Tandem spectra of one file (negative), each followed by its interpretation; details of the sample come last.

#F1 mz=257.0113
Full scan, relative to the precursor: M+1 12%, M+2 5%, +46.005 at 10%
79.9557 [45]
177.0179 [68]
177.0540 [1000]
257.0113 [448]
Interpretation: C10H9O6S-; most likely C10H10O6S as [M-H]-. No structure assigned. RT 0.9 min. Collision energy 30.
Peak assignments: 257.0113 C10H9O6S- precursor; 177.0540 C10H9O3-; 177.0179 C9H5O4-

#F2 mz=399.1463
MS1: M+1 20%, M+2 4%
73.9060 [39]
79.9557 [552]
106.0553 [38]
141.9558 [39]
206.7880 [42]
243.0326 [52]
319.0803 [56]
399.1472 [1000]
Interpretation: C19H27O7S-; most likely C19H28O7S as [M-H]-. No structure assigned. Likely class: Benzopyrans. A better scan would help confirm this. RT 1.3 min. Collision energy 30.
Peak assignments: 399.1472 C19H27O7S- precursor; 319.0803 C13H19O7S-; 243.0326 C10H11O5S-
Chance of each structure for C19H28O7S [M-H]-: Cc1c(C)c2c(c(C)c1OS(=O)(=O)O)CCC(C)(CCCC(C)C(=O)O)O2 (in silico), p=21%; something else, p=79%

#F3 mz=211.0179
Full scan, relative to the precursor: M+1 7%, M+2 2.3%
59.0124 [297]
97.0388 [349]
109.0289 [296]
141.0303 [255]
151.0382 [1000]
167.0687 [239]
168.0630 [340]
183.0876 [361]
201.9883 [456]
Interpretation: By mass alone: 109.0289 C6H5O2-, 59.0124 C2H3O2-. RT 2.1 min. Collision energy 30.

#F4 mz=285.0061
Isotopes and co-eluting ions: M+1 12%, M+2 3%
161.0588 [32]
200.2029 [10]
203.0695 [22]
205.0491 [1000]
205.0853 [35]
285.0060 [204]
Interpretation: C11H9O7S-; most likely C11H10O7S as [M-H]-. No structure assigned. RT 1.0 min. Collision energy 30.
Peak assignments: 285.0060 C11H9O7S- precursor; 205.0491 C11H9O4-

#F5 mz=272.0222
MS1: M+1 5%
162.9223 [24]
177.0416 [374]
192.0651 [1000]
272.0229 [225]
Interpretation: Best ion formula, uncertain: C10H10NO6S-. RT 1.8 min. Collision energy 30.
Peak assignments: 272.0229 C10H10NO6S- precursor; 192.0651 C10H10NO3-; 177.0416 C9H7NO3-•

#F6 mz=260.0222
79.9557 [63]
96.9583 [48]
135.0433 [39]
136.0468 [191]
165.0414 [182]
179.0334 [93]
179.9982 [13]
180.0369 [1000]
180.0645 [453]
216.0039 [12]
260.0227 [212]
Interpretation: C9H10NO6S-; most likely C9H11NO6S as [M-H]-. No structure assigned. Much of the strong signal is not assigned to this ion. The spectrum may be mixed. RT 1.7 min. Collision energy 30.

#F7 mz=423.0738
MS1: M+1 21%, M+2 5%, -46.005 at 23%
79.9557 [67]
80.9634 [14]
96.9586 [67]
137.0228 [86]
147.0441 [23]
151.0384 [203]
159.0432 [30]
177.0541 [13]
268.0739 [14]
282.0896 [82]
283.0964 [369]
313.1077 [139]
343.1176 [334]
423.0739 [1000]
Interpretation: The ion is C19H19O9S-. RT 1.7 min. Collision energy 30.
Peak assignments: 423.0739 C19H19O9S- precursor; 343.1176 C19H19O6-; 159.0432 C10H7O2-; 151.0384 C8H7O3-; 147.0441 C9H7O2-; 137.0228 C7H5O3-; 96.9586 HO4S-

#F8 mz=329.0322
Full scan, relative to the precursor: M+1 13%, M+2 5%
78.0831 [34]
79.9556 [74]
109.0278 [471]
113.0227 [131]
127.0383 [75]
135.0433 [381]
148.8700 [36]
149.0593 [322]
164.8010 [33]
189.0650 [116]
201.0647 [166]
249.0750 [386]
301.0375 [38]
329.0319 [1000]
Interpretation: C13H13O8S-; most likely C13H14O8S as [M-H]-. No structure assigned. RT 1.3 min. Collision energy 30.
Peak assignments: 329.0319 C13H13O8S- precursor; 301.0375 C12H13O7S-; 249.0750 C13H13O5-; 149.0593 C9H9O2-; 135.0433 C8H7O2-; 127.0383 C6H7O3-; 113.0227 C5H5O3-; 109.0278 C6H5O2-

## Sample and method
Organism: Homo sapiens
Instrument: Thermo Q Exactive Plus Orbitrap
Study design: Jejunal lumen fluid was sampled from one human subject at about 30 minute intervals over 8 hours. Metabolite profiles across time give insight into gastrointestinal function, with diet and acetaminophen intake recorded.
Sample: method: HILIC, negative mode; material: jejunum lumen supernatant; time: time point 16; factor: Time point 16
Study: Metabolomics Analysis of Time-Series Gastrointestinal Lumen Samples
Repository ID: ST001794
